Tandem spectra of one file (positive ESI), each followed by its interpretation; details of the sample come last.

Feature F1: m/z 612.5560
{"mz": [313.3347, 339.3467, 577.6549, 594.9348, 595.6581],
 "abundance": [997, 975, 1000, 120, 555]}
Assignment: Ion formula C37H74NO5+; adduct and structure open. This scan alone may not settle the call. Observed at 61.1 min.

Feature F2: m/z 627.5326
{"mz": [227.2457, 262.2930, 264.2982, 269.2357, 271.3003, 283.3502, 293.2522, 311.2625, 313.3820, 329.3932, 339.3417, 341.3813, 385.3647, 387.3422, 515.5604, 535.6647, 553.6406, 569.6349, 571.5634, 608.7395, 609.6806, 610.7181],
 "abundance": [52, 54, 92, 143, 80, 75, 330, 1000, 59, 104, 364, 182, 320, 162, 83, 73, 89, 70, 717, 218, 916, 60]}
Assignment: Tentative composition C41H71O4+. This scan alone may not settle the call. Some main peaks are unassigned, so the spectrum may be mixed. Observed at 61.1 min.

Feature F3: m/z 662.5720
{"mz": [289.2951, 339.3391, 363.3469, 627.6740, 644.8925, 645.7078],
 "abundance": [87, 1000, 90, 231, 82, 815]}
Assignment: Tentative composition C41H76NO5+. Some main peaks are unassigned, so the spectrum may be mixed. Observed at 61.1 min.

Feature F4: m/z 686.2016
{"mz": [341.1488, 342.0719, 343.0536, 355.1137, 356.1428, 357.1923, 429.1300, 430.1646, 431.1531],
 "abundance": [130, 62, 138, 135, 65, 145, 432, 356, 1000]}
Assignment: Likely siloxane background ion. This scan alone may not settle the call. Observed at 61.2 min.

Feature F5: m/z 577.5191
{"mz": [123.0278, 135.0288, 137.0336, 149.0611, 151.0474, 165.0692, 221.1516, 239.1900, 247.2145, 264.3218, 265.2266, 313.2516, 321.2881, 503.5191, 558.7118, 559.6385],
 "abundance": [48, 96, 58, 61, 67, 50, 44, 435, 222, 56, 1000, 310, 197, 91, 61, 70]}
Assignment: Ion formula C37H69O4+; adduct and structure open. This scan alone may not settle the call. Some main peaks are unassigned, so the spectrum may be mixed. Observed at 61.2 min.

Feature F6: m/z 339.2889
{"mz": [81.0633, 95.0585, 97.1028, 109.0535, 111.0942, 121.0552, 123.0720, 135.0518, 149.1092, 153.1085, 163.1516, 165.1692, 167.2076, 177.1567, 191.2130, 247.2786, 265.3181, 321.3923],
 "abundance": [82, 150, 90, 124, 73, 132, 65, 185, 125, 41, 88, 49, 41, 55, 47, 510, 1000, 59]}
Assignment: Ion formula C21H39O3+; adduct and structure open. This scan alone may not settle the call. Some main peaks are unassigned, so the spectrum may be mixed. Observed at 61.2 min.

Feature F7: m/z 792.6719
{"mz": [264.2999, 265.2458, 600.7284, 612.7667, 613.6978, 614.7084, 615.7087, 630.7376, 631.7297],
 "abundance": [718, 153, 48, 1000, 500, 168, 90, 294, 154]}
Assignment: Ion formula C48H90NO7+; adduct and structure open. This scan alone may not settle the call. Some main peaks are unassigned, so the spectrum may be mixed. Observed at 61.2 min.

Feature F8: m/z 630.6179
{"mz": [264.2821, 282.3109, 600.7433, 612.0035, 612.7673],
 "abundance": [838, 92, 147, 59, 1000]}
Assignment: Ion formula C42H80NO2+; adduct and structure open. This scan alone may not settle the call. Some main peaks are unassigned, so the spectrum may be mixed. Observed at 61.3 min.

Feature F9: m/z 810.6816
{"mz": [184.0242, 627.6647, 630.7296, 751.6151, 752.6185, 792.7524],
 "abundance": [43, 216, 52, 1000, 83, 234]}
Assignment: Tentative composition C48H92NO8+. Observed at 61.4 min.

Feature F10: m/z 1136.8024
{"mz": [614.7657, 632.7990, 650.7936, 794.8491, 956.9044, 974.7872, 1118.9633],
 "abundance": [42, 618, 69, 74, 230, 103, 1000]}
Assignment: Tentative composition C60H114NO18+. This ion alone may not settle the call. Some main peaks are unassigned, so the spectrum may be mixed. Observed at 61.5 min.

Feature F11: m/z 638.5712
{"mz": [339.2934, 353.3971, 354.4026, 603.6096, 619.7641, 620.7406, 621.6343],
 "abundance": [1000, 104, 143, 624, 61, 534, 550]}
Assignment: Ion formula C39H76NO5+; adduct and structure open. This scan alone may not settle the call. Some main peaks are unassigned, so the spectrum may be mixed. Observed at 61.5 min.

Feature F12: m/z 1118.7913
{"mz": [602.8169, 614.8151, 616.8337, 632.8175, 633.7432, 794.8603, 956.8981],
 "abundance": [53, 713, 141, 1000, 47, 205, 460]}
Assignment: Ion formula C60H112NO17+; adduct and structure open. This scan alone may not settle the call. Observed at 61.6 min.

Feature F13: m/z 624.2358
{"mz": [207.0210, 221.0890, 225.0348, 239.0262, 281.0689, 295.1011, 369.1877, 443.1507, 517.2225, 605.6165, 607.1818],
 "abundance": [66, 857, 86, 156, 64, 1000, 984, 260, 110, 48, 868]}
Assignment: Likely siloxane background ion. This scan alone may not settle the call. Observed at 61.6 min.

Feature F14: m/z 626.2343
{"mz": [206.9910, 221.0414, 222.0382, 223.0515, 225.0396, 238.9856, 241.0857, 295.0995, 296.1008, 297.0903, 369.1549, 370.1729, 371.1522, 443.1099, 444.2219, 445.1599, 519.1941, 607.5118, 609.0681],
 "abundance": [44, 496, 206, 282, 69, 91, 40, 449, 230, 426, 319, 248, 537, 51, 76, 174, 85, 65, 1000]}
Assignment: Likely siloxane background ion. This scan alone may not settle the call. Observed at 61.6 min.

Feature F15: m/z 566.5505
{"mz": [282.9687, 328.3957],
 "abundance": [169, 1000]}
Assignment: Tentative composition C36H72NO3+. Observed at 61.7 min.

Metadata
Sample origin: Homo sapiens
Acquired on: LTQ Orbitrap Velos
Sample metadata: method: lipidomics LC-MS/MS, positive mode, HSS T3, LTQ Orbitrap Velos; time: 48 h; material: primary lung fibroblasts; treatment: mock infection (no virus)
Dataset: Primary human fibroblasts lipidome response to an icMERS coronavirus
